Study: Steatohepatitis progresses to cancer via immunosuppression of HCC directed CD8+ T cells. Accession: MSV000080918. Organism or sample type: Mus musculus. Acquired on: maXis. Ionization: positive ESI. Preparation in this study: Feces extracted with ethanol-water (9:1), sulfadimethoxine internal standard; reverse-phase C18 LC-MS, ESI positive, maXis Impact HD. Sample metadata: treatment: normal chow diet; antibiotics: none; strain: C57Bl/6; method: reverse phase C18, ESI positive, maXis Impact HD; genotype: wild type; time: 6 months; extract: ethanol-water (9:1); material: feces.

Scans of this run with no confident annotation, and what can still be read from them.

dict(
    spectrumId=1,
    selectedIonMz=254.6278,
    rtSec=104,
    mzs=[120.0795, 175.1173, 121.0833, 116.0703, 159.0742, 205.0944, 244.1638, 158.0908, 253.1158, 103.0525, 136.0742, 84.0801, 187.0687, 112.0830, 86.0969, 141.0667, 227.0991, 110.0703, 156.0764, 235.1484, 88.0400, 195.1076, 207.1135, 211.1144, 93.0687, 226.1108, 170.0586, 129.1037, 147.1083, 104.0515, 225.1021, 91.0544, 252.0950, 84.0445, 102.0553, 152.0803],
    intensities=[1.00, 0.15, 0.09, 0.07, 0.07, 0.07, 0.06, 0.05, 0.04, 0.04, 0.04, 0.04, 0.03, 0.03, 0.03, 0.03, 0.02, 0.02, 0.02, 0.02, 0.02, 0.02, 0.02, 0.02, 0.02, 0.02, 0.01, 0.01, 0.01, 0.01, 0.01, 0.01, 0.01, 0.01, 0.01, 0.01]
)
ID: Not annotated.

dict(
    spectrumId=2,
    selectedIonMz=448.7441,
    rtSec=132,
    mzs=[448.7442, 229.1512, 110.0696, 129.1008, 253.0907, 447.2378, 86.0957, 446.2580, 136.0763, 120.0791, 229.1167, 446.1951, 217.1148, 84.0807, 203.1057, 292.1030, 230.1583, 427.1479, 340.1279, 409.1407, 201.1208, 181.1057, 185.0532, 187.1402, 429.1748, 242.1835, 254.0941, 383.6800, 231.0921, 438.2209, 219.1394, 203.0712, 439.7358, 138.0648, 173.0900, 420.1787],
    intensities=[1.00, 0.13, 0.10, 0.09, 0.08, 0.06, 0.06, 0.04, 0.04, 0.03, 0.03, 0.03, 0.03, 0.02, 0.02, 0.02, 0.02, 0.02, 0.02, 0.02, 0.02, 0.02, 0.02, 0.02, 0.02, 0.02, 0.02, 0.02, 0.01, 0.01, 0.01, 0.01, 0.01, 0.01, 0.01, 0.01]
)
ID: By mass alone: 173.0900 C7H13N2O3+, 120.0791 C8H10N+, 86.0957 C5H12N+, 84.0807 C5H10N+.

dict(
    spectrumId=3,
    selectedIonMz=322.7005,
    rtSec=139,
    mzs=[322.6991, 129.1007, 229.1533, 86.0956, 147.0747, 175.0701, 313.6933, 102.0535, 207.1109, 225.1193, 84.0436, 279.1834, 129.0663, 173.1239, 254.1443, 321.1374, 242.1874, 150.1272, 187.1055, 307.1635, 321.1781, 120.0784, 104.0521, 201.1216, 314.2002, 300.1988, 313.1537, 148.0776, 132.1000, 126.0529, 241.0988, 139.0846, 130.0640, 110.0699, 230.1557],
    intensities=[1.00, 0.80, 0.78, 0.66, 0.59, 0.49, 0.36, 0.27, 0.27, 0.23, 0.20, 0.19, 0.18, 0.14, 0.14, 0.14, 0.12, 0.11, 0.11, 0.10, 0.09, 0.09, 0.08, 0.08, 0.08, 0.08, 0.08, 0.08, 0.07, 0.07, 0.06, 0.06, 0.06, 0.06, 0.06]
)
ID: By mass alone: 102.0535 C4H8NO2+, 86.0956 C5H12N+, 84.0436 C4H6NO+.
